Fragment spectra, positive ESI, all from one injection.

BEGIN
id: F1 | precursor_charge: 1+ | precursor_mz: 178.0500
• 150.0551[100] [C8H8NO2+ (CO lost)]
• 178.0499[36] [C9H8NO3+ (precursor)]
• 119.0492[19] [C8H7O+ (CHNO2 lost)]
• 151.0585[11]
• 122.0601[10] [C7H8NO+ (C2O2 lost)]
• 135.0315[10]
• 95.0492[8] [C6H7O+ (C3HNO2 lost)]
• 91.0543[6] [C7H7+ (C2HNO3 lost)]
• 126.0073[4]
• 137.0598[4]
END
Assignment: Likely formula C9H7NO3 ([M+H]+, ion C9H8NO3+). (p = 0.79). Retention time: 35 s.
Structure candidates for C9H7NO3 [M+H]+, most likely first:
5-Methoxyisatin, COc1ccc2c(c1)C(=O)C(=O)N2, p=18%
something else, p=82%

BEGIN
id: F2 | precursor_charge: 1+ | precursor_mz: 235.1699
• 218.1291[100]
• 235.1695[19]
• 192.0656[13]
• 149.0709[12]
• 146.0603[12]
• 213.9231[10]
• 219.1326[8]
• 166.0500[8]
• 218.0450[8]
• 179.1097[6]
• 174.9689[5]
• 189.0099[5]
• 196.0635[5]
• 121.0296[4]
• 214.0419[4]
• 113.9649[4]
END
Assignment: Ion formula probably C15H23O2+. A better scan would help confirm this. Retention time: 30 s.

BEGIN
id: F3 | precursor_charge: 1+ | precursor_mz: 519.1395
• 177.0330[100]
• 171.0111[98] [C7H7O3S+]
• 196.0429[63] [C9H10NO2S+]
• 130.0500[46] [C5H8NO3+]
• 213.1237[45] [C10H17N2O3+]
• 210.0220[33] [C9H8NO3S+]
• 198.0250[30] [C4H8NO8+]
• 317.0858[25]
• 299.0685[24] [C12H15N2O5S+]
• 161.0211[23]
• 179.0483[23]
• 251.0490[22]
• 166.0501[21] [C8H8NO3+]
• 371.0923[21] [C15H19N2O7S+]
• 446.1221[18] [C17H24N3O9S+ (C2H3NO2 lost)]
• 197.0297[16] [C5H9O8+]
• 306.0747[15] [C10H16N3O6S+]
• 179.0161[14] [C9H7O2S+]
• 288.0686[13]
• 84.0452[12] [C4H6NO+]
• 139.0408[12]
• 131.0466[12]
• 234.0257[12] [C7H8NO8+]
• 337.0532[12] [C10H13N2O11+]
• 162.0242[11]
• 308.0954[11] [C15H18NO4S+]
• 300.0587[10]
• 277.0844[10]
• 233.0620[10] [C4H13N2O9+]
• 231.0477[9] [C13H11O2S+]
• 129.0674[9]
• 372.0974[9]
• 252.0351[9] [C7H10NO9+]
• 138.0564[9]
• 426.1028[9] [C18H20NO11+ (CH7N3S lost)]
• 87.0562[8] [C3H7N2O+]
END
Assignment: Likely formula C19H26N4O11S ([M+H]+, ion C19H27N4O11S+). (p = 0.80). Retention time: 36 s.

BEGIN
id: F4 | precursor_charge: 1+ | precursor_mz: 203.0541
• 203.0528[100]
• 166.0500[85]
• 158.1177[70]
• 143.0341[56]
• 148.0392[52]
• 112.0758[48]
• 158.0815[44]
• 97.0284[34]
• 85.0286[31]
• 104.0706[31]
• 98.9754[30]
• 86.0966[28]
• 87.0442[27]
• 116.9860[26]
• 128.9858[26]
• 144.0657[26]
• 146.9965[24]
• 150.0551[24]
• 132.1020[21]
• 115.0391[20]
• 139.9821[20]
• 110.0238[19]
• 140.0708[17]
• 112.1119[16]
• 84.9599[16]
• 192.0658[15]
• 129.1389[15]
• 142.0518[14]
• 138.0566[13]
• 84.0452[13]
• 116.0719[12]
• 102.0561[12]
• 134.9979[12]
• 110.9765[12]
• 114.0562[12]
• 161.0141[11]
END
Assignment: Precursor loses C2H4O2 to 143.0341. By mass alone: 143.0341 C6H7O4+, 140.0708 C7H10NO2+, 115.0391 C5H7O3+, 110.0238 C5H4NO2+, 97.0284 C5H5O2+, 87.0442 C4H7O2+, 85.0286 C4H5O2+. Retention time: 31 s.

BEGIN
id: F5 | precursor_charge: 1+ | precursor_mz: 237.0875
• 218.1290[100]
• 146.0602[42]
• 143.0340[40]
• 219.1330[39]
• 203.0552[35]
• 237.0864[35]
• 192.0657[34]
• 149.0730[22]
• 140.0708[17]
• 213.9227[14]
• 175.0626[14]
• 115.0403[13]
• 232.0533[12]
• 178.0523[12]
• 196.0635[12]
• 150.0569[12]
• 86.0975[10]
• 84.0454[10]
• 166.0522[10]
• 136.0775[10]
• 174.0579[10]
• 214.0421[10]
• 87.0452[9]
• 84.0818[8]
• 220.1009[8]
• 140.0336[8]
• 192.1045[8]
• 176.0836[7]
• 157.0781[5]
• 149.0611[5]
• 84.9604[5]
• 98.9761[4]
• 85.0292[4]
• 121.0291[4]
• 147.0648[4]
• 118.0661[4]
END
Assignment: The ion is C11H13N2O4+. A better scan would help confirm this. Some main peaks are unassigned, so the spectrum may be mixed. Retention time: 31 s.

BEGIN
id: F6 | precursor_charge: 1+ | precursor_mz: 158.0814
• 112.0757[100] [C6H10NO+ (CH2O2 lost)]
• 116.0706[39] [C5H10NO2+ (C2H2O lost)]
• 113.9637[17]
• 128.9508[14]
• 158.0814[13] [C7H12NO3+ (precursor)]
• 125.0026[12]
• 146.9614[10]
• 114.1277[10]
• 113.0790[8]
• 135.9454[8]
• 131.9743[8]
• 140.0706[6] [C7H10NO2+ (H2O lost)]
• 153.9560[6]
• 90.9477[6]
• 106.9919[5]
• 125.9610[5]
• 97.0077[4]
END
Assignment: Tentatively N-acetylproline, CC(=O)N1CCCC1C(=O)O or a related isomer (C7H11NO3, [M+H]+). (p = 0.52). Retention time: 32 s.
Structure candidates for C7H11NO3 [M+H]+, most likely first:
N-acetylproline, CC(=O)N1CCCC1C(=O)O, p=49%
something else, p=51%

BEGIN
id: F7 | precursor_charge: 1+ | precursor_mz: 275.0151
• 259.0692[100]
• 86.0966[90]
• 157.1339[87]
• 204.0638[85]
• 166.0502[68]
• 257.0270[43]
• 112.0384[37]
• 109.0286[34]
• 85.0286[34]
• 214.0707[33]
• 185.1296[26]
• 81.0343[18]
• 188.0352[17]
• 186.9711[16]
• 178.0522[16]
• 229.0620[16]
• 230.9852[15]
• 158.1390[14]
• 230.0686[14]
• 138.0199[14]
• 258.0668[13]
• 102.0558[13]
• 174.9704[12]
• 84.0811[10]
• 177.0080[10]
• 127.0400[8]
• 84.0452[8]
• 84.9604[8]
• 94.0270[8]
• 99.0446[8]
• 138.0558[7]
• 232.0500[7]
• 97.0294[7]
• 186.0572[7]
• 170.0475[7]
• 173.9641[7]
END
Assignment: By mass alone: 109.0286 C6H5O2+, 85.0286 C4H5O2+, 81.0343 C5H5O+. Retention time: 35 s.

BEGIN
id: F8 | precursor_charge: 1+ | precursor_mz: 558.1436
• 231.0476[100] [C7H12NaO7+]
• 558.1431[99] [C21H29NNaO15+ (precursor)]
• 393.1003[69] [C13H22NaO12+]
• 203.0526[38] [C6H12NaO6+]
• 213.0371[31] [C7H10NaO6+]
• 396.0901[30] [C15H19NNaO10+]
• 365.1052[23] [C12H22NaO11+]
• 185.0422[19] [C6H10NaO5+]
• 232.0511[11]
• 394.1046[11]
• 378.0806[9] [C15H17NNaO9+]
• 231.0267[6] [C10H8NaO5+]
• 277.0860[6] [C18H13O3+]
• 160.0393[5] [C9H6NO2+]
• 204.0651[5] [C11H10NO3+]
• 397.1022[5]
END
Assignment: Likely formula C21H29NO15 ([M+Na]+, ion C21H29NNaO15+). (p = 0.77). Retention time: 34 s.

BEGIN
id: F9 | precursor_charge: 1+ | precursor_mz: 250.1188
• 250.1185[100] [C12H16N3O3+ (precursor)]
• 232.1544[97]
• 178.0863[60] [C10H12NO2+ (C2H4N2O lost)]
• 207.0765[38] [C10H11N2O3+ (C2H5N lost)]
• 150.0551[35] [C8H8NO2+]
• 85.0761[24] [C4H9N2+]
• 233.0922[21] [C12H13N2O3+ (NH3 lost)]
• 205.0972[20] [C11H13N2O2+ (CH3NO lost)]
• 233.1577[16]
• 176.0919[16]
• 214.1438[12]
• 152.0706[10] [C8H10NO2+ (C4H6N2O lost)]
• 176.0708[9] [C10H10NO2+ (C2H6N2O lost)]
• 164.0706[7] [C9H10NO2+ (C3H6N2O lost)]
• 136.0619[7]
• 101.0710[7] [C4H9N2O+]
• 190.0500[6] [C10H8NO3+ (C2H8N2 lost)]
• 205.0612[6] [C10H9N2O3+ (C2H7N lost)]
• 179.0896[6]
• 221.0923[6] [C11H13N2O3+ (CH3N lost)]
• 208.0799[5]
• 88.1121[5]
• 138.0550[4] [C7H8NO2+]
• 222.0442[4]
• 166.0498[4] [C8H8NO3+ (C4H8N2 lost)]
END
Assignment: Likely formula C12H15N3O3 ([M+H]+, ion C12H16N3O3+). (p = 0.77). Retention time: 32 s.

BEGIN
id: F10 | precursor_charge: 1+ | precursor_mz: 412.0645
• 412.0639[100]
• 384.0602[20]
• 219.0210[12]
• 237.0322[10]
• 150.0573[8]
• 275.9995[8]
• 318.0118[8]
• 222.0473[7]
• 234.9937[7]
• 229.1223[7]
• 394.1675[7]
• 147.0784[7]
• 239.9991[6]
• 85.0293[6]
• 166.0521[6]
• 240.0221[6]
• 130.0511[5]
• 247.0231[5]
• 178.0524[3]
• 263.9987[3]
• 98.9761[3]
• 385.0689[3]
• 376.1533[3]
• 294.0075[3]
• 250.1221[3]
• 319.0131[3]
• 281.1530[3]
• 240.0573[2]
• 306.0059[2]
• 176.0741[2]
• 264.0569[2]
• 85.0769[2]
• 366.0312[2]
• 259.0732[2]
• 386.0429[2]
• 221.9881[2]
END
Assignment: Ion formula probably C15H19KNO10+. Another ion of the same compound would help confirm this. Retention time: 33 s.

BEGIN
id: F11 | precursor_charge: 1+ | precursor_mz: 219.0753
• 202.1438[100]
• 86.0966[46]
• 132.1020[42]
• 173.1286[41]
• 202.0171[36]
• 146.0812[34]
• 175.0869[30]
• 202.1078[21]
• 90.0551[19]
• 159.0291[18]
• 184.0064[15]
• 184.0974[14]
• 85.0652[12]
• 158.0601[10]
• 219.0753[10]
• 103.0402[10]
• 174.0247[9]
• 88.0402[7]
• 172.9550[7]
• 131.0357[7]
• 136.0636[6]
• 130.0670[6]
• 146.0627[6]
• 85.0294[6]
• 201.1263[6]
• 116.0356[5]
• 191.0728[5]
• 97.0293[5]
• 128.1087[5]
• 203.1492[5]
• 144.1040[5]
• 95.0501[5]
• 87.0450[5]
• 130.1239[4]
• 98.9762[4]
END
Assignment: By mass alone: 146.0812 C6H12NO3+, 90.0551 C3H8NO2+, 85.0652 C5H9O+. Retention time: 31 s.

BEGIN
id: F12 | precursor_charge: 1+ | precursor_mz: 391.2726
• 129.0659[100] [C5H9N2O2+]
• 166.0500[72] [C8H8NO3+]
• 391.2707[59] [C21H35N4O3+ (precursor)]
• 149.0235[45] [C8H5O3+]
• 138.0550[27] [C7H8NO2+]
• 187.1442[27] [C9H19N2O2+]
• 120.0657[19] [C4H10NO3+]
• 271.2126[16] [C13H27N4O2+]
• 88.0394[15] [C3H6NO2+]
• 75.0443[13] [C3H7O2+]
• 177.0872[11]
• 256.2019[9] [C13H26N3O2+]
• 112.1122[9] [C7H14N+]
• 102.0549[9] [C4H8NO2+]
• 139.0390[9] [C7H7O3+]
• 120.0806[8] [C8H10N+]
• 166.0863[8] [C9H12NO2+]
• 194.0448[8]
• 167.0534[7]
• 245.2340[7] [C12H29N4O+]
• 147.0441[7] [C9H7O2+]
• 129.1387[7] [C7H17N2+]
• 204.1023[6] [C12H14NO2+]
• 86.0967[6] [C5H12N+]
• 254.1867[6] [C13H24N3O2+]
• 197.1285[6] [C10H17N2O2+]
• 215.1394[6] [C10H19N2O3+]
• 110.0603[6] [C6H8NO+]
• 127.0389[6] [C6H7O3+]
• 100.0758[5] [C5H10NO+]
• 221.0922[5] [C11H13N2O3+]
• 97.0285[5] [C5H5O2+]
• 150.0271[4]
• 101.0709[4] [C4H9N2O+]
END
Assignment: Ion formula probably C21H35N4O3+. (p = 0.56). Retention time: 32 s.

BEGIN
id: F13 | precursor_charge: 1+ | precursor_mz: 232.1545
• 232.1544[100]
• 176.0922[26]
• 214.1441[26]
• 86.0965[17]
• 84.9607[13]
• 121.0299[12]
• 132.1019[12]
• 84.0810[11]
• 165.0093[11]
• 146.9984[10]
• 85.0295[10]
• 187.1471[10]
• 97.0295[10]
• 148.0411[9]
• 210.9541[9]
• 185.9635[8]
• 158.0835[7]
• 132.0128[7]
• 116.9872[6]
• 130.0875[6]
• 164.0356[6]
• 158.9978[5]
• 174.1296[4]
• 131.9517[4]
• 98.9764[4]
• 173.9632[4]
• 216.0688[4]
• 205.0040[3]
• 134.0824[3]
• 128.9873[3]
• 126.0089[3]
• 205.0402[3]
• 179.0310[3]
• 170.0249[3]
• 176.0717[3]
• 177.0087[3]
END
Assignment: Ion formula probably C11H22NO4+. A better scan would help confirm this. Retention time: 33 s.

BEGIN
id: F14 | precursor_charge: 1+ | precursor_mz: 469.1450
• 138.0551[100] [C7H8NO2+]
• 166.0499[76] [C8H8NO3+]
• 258.0760[69] [C14H12NO4+]
• 208.0609[57] [C10H10NO4+]
• 152.0707[57] [C8H10NO2+]
• 196.0635[55] [C12H8N2O+•]
• 158.0815[50] [C7H12NO3+]
• 203.0699[37] [C12H11O3+]
• 238.0751[35]
• 259.0458[35] [C10H11O8+]
• 276.0856[32] [C14H14NO5+]
• 230.0813[32] [C13H12NO3+]
• 112.0758[32] [C6H10NO+]
• 139.0391[26] [C7H7O3+]
• 359.0881[24] [C17H15N2O7+]
• 305.0883[22] [C12H17O9+]
• 304.0865[19] [C8H18NO11+]
• 110.0601[19] [C6H8NO+]
• 216.0666[18] [C12H10NO3+]
• 178.0527[18]
• 286.0749[18] [C18H10N2O2+•]
• 317.0830[17] [C8H17N2O11+]
• 327.0664[17] [C9H15N2O11+]
• 271.0758[17] [C19H11O2+]
• 224.0592[16] [C13H8N2O2+•]
• 75.0451[15] [C3H7O2+]
• 140.0360[14]
• 299.0708[14]
• 328.0868[14] [C10H18NO11+]
• 405.1010[14]
• 331.0986[13] [C9H19N2O11+]
• 175.0784[13]
• 243.0797[13] [C18H11O+]
• 226.0750[13]
• 387.0907[13] [C16H19O11+ (C4H6N2 lost)]
• 290.1071[12]
END
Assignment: Ion formula probably C20H25N2O11+. (p = 0.63). Retention time: 35 s.

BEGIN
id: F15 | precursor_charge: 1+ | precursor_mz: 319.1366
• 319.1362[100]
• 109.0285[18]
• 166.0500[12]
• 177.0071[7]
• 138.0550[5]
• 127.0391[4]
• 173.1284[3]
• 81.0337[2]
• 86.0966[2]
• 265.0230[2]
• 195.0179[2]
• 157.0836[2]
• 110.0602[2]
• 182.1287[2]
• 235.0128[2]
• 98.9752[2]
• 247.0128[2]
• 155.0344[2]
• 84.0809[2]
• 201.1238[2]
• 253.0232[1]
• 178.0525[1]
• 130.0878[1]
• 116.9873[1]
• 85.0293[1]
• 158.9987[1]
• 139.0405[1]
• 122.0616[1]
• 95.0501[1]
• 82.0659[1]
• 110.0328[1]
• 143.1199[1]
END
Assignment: Precursor loses C6H10O5 to 157.0836. By mass alone: 138.0550 C7H8NO2+, 127.0391 C6H7O3+, 110.0602 C6H8NO+, 109.0285 C6H5O2+, 86.0966 C5H12N+, 84.0809 C5H10N+, 81.0337 C5H5O+. Retention time: 34 s.

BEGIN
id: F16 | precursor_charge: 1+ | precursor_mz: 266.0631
• 161.0211[100] [C7H6NaO3+]
• 136.0619[63]
• 192.0657[32] [C10H10NO3+ (H3NaO3 lost)]
• 266.0630[24] [C10H13NNaO6+ (precursor)]
• 222.0764[17]
• 150.0549[13] [C8H8NO2+]
• 120.0809[11] [C8H10N+]
• 249.0869[11]
• 166.0500[10] [C8H8NO3+]
• 162.0244[10]
• 98.9755[9]
• 158.9969[9]
• 176.0157[8] [C3H7NNaO6+ (C7H6 lost)]
• 233.0921[8]
• 222.1161[7]
• 176.0711[7]
• 193.0694[7]
• 220.0873[7]
• 194.0810[6]
• 188.1286[6]
• 84.9598[6]
• 198.1127[6]
• 219.0212[6]
• 116.9872[5]
• 164.0727[5]
• 177.0093[5]
• 238.0194[5]
• 170.1200[4]
• 193.0995[4]
• 113.9652[4]
END
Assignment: Ion formula probably C10H13NNaO6+. (p = 0.56). Retention time: 33 s.

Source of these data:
Species: Zea mays
Acquired on: Q-Exactive
Preparation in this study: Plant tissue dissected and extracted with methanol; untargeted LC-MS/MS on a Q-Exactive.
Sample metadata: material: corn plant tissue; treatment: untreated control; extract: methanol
Study: Corn-Bacillus Interaction V
Repository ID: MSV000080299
